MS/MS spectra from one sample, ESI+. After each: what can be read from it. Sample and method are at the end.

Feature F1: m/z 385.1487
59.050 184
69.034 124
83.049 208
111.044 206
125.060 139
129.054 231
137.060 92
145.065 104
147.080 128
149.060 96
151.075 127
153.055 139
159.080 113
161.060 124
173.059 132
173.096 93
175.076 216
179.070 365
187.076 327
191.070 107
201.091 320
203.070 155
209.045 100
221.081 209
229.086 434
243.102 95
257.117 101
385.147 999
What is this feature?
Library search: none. No formula scored well. Low-mass fragments fit 129.054 C6H9O3+, 111.044 C6H7O2+, 83.049 C5H7O+. RT 59 s.

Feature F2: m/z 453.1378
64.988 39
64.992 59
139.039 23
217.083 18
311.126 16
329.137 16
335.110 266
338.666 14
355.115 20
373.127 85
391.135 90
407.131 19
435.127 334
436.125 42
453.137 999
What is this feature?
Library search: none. No formula scored well. Low-mass fragments fit 139.039 C7H7O3+. RT 60 s.

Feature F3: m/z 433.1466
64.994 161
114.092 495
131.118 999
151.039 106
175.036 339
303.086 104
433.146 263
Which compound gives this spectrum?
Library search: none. No formula scored well. Low-mass fragments fit 131.118 C6H15N2O+, 114.092 C6H12NO+. RT 71 s.

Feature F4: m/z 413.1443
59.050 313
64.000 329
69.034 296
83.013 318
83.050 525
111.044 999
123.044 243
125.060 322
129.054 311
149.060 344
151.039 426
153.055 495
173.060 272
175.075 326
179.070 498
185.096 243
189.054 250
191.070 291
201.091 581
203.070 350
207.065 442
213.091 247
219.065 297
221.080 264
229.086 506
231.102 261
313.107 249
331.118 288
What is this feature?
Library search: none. No formula scored well. Low-mass fragments fit 153.055 C8H9O3+, 111.044 C6H7O2+, 83.050 C5H7O+. RT 59 s.

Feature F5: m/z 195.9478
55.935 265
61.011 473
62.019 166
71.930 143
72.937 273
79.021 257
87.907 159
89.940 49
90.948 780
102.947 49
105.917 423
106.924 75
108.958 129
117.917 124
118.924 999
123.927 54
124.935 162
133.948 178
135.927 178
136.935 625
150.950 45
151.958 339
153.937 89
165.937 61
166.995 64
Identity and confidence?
Reads as inorganic or metal-containing ion. RT 73 s.

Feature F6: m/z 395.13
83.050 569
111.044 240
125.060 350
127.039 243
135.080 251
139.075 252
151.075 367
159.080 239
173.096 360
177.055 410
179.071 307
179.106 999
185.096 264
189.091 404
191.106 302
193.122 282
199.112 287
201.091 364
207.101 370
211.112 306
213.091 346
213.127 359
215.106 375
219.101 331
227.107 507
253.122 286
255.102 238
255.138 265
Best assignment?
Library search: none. No formula scored well. Low-mass fragments fit 135.080 C9H11O+, 125.060 C7H9O2+, 83.050 C5H7O+. RT 69 s.

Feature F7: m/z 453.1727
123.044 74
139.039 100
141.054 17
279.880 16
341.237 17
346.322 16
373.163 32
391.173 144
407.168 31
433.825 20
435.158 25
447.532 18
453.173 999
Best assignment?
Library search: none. No formula scored well. Low-mass fragments fit 139.039 C7H7O3+, 123.044 C7H7O2+. RT 67 s.

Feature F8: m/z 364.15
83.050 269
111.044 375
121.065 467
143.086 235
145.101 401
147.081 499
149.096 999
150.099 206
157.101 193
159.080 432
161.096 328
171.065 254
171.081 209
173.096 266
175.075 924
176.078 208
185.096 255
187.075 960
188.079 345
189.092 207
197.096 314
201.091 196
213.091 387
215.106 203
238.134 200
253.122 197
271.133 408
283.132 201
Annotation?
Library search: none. No formula scored well. Low-mass fragments fit 149.096 C10H13O+, 145.101 C11H13+, 121.065 C8H9O+. RT 68 s.

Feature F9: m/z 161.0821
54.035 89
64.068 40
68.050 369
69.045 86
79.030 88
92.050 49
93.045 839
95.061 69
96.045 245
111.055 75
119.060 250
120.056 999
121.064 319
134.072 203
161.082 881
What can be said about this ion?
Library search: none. No formula scored well. Low-mass fragments fit 120.056 C6H6N3+, 119.060 C7H7N2+, 93.045 C5H5N2+. RT 46 s.

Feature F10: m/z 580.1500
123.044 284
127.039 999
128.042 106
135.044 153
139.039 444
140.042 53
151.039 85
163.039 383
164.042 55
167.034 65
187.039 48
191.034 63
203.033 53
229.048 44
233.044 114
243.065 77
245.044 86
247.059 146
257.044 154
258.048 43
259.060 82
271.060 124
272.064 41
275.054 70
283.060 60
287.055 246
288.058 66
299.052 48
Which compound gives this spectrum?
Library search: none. No formula scored well. Low-mass fragments fit 139.039 C7H7O3+, 127.039 C6H7O3+, 123.044 C7H7O2+. RT 70 s.

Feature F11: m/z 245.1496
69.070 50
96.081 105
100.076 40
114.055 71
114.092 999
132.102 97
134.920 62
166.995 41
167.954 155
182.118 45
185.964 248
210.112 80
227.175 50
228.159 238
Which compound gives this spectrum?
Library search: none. No formula scored well. Low-mass fragments fit 132.102 C6H14NO2+, 114.092 C6H12NO+, 96.081 C6H10N+. RT 62 s.

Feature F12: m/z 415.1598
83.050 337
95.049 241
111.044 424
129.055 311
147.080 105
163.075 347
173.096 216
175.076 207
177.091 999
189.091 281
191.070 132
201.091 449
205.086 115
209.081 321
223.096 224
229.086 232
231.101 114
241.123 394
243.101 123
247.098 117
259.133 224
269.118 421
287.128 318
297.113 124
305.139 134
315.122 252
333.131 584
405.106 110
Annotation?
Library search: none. No formula scored well. Low-mass fragments fit 129.055 C6H9O3+, 111.044 C6H7O2+, 83.050 C5H7O+. RT 58 s.

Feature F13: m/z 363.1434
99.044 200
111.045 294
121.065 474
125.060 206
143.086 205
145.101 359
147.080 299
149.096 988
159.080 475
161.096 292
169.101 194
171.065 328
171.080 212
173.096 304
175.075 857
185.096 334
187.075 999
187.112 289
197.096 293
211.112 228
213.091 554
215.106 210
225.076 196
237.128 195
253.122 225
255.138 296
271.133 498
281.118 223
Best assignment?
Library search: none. No formula scored well. Low-mass fragments fit 171.065 C8H11O4+, 145.101 C11H13+, 121.065 C8H9O+. RT 69 s.

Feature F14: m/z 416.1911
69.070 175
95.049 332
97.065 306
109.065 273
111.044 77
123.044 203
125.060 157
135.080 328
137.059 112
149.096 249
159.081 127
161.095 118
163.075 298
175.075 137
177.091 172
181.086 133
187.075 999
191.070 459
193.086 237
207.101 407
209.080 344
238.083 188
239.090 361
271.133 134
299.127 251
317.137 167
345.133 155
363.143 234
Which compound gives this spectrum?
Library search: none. No formula scored well. Low-mass fragments fit 109.065 C7H9O+, 97.065 C6H9O+, 95.049 C6H7O+. RT 75 s.

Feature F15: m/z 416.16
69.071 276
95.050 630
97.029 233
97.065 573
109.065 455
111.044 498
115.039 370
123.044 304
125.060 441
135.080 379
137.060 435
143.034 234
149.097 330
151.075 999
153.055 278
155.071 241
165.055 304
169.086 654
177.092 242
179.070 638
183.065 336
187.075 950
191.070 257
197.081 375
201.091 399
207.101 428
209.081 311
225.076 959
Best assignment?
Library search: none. No formula scored well. Low-mass fragments fit 111.044 C6H7O2+, 97.065 C6H9O+, 95.050 C6H7O+. RT 64 s.

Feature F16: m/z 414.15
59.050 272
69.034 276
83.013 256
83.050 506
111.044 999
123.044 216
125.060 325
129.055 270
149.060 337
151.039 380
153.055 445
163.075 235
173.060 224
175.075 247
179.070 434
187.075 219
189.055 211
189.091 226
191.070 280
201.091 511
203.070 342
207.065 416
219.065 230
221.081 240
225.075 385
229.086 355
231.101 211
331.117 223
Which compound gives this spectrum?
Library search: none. No formula scored well. Low-mass fragments fit 153.055 C8H9O3+, 111.044 C6H7O2+, 83.050 C5H7O+. RT 60 s.

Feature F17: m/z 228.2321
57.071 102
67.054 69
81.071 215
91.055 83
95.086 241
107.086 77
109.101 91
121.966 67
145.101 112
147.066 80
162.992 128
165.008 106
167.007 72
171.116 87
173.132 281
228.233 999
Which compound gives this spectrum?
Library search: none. No formula scored well. RT 48 s.

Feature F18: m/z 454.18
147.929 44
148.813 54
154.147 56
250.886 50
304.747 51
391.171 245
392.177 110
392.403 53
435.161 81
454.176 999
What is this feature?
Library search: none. No formula scored well. RT 69 s.

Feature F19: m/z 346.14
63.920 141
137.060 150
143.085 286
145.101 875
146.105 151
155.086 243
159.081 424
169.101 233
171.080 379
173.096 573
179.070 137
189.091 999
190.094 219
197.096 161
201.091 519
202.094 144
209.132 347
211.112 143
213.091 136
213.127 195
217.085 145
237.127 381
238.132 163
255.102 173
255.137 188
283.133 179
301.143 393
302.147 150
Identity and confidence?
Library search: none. No formula scored well. Low-mass fragments fit 155.086 C12H11+, 145.101 C11H13+, 143.085 C11H11+. RT 68 s.

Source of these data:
Organism or sample type: Euphorbiaceae
Mass spectrometer: Q-Exactive Plus
Preparation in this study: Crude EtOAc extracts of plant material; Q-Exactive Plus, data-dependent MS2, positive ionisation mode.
Method: Q-Exactive Plus, ddMS2, positive mode
Setting: New Caledonia
Extract: ethyl acetate
Material: plant crude extract
Study: New Caledonian Euphorbiaceae part1
MassIVE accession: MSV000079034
